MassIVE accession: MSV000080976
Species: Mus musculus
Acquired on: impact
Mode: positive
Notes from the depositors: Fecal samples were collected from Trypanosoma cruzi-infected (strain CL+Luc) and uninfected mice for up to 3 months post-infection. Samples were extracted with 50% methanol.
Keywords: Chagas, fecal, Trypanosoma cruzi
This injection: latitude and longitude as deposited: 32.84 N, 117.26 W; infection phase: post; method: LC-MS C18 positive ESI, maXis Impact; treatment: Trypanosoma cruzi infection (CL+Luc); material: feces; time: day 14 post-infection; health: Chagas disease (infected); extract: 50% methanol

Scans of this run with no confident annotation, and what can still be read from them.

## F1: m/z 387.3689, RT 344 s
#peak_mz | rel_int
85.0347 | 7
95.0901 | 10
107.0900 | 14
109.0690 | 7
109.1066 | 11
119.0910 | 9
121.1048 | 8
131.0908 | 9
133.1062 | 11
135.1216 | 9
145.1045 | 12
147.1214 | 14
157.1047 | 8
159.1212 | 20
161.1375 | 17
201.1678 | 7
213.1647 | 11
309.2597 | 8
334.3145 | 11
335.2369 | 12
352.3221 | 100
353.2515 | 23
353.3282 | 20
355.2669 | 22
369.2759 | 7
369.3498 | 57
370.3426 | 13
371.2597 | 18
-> Precursor loses NH3 to 370.3426. No confident formula. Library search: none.

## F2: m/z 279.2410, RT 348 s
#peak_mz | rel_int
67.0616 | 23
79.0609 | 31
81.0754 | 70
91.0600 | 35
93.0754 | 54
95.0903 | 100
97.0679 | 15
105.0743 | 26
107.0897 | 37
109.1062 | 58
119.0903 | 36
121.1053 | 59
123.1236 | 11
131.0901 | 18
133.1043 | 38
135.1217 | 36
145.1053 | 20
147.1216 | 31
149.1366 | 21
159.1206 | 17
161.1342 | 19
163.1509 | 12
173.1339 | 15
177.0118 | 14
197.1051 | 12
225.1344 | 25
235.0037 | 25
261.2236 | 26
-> No confident formula. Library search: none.

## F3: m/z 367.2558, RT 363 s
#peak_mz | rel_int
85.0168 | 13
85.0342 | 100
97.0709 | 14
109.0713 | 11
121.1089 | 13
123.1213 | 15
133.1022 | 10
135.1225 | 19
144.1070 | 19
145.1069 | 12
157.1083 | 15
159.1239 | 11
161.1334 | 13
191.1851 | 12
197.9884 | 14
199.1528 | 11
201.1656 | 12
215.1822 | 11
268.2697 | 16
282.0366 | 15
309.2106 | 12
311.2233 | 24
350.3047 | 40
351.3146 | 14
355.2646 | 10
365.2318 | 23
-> Low-mass fragments fit 161.1334 C12H17+, 159.1239 C6H15N4O+, 133.1022 C10H13+. No confident formula. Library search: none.

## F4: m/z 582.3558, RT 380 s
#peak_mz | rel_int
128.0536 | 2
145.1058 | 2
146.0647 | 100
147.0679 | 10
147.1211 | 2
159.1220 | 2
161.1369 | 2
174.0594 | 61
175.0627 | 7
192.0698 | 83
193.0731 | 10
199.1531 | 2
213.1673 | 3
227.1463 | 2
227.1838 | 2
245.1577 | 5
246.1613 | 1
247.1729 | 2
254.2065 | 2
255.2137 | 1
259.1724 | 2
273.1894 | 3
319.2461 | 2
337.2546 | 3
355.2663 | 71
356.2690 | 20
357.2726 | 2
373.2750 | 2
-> Ion formula probably C30H50N3O6S+. The selected precursor is its M+2 isotope peak.

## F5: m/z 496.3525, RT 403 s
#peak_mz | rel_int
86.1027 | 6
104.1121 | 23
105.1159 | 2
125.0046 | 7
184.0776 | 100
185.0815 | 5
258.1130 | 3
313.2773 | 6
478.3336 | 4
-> Formula candidates: C24H50NO9+ (score 0.18, explains 56%). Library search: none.

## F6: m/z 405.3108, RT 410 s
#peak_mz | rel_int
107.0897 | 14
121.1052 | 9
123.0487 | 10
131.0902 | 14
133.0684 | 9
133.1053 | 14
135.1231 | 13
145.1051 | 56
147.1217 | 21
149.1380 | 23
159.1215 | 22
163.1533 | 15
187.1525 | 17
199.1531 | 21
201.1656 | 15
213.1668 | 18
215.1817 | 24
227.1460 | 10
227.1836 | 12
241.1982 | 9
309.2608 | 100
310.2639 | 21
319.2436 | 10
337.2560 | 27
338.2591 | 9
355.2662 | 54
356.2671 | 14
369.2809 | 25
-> Ion formula probably C27H42NaO+. This ion alone may not settle the call. Some main peaks are unassigned, so the spectrum may be mixed.

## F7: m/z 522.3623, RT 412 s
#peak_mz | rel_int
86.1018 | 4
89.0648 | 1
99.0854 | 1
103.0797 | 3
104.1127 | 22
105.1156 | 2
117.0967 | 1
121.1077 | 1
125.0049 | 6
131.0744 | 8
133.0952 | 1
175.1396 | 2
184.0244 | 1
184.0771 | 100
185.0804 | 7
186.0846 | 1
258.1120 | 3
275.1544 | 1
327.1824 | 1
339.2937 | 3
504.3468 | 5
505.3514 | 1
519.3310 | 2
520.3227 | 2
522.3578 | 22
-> Ion formula C26H53NO7P+; adduct and structure open. Likely class: Glycerophospholipids. This scan alone may not settle the call.
Peak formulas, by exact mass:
- 522.3578 precursor
- 504.3468 C26H51NO6P+ (loss of H2O)
- 184.0771 C12H10NO+

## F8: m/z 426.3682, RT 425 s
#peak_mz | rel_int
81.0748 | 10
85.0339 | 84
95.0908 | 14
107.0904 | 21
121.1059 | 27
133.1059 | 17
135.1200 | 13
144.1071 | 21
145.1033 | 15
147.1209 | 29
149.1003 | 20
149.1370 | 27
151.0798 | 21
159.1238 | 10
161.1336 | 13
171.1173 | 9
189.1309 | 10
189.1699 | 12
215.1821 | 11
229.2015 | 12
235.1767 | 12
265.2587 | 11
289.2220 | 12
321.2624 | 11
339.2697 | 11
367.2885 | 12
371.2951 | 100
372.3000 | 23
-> Low-mass fragments fit 161.1336 C12H17+, 159.1238 C6H15N4O+. No confident formula. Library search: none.

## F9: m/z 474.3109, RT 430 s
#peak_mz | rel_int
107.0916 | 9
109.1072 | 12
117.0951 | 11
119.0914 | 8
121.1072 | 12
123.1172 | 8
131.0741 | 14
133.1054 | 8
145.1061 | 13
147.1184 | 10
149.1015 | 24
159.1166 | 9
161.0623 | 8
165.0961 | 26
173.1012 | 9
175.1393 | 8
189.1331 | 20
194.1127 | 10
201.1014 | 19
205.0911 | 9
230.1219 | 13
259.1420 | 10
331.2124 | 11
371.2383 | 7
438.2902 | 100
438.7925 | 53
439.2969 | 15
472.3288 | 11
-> Precursor loses 2 H2O to 438.2902. Low-mass fragments fit 147.1184 C11H15+. No confident formula. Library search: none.

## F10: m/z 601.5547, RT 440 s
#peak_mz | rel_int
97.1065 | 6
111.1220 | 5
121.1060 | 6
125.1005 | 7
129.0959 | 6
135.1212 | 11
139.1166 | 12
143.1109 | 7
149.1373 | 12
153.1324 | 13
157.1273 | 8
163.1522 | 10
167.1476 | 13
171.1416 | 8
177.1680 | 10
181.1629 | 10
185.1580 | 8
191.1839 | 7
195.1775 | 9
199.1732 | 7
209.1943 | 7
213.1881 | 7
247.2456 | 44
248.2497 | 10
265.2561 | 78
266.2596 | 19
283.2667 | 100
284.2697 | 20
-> Formula candidates: C40H73O3+ (score 0.15, explains 40%). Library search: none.

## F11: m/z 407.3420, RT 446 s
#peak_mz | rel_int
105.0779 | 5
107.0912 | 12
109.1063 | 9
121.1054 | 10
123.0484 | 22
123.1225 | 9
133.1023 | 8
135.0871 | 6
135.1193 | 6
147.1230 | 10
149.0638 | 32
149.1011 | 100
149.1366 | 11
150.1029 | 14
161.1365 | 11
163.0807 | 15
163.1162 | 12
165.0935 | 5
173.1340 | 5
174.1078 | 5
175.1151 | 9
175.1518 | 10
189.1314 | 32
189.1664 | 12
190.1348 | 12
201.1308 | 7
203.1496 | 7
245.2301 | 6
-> Low-mass fragments fit 173.1340 C13H17+, 133.1023 C10H13+. No confident formula. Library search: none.

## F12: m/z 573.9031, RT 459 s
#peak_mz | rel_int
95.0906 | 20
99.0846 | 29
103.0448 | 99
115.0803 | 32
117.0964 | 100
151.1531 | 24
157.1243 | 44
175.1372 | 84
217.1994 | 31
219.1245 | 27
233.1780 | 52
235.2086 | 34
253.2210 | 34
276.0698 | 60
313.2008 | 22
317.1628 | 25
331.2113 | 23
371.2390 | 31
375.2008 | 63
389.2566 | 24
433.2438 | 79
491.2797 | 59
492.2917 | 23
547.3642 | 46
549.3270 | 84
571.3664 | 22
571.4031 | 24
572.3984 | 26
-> No confident formula. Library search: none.

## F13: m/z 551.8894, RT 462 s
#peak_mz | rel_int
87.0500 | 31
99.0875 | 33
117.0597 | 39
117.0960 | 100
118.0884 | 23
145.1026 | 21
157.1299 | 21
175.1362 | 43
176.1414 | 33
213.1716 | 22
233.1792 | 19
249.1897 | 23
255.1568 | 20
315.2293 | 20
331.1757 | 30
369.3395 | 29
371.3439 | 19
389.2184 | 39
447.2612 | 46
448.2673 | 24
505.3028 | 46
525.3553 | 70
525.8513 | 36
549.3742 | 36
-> Low-mass fragments fit 145.1026 C11H13+, 118.0884 C5H12NO2+. No confident formula. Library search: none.

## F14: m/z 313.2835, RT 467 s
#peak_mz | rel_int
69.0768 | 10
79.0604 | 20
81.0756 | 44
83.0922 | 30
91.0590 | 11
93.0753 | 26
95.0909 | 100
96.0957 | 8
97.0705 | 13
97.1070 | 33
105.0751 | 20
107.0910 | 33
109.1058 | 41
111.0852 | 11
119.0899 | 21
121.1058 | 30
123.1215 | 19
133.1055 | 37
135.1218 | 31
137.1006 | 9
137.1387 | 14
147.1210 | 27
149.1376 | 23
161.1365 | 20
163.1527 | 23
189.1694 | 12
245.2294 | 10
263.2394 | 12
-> Ion formula probably C18H37N2O2+. This scan alone may not settle the call. Some main peaks are unassigned, so the spectrum may be mixed.

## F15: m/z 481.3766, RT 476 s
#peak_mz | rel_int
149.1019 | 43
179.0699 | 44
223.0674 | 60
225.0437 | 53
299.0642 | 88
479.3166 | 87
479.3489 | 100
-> Reads as siloxane background ion.
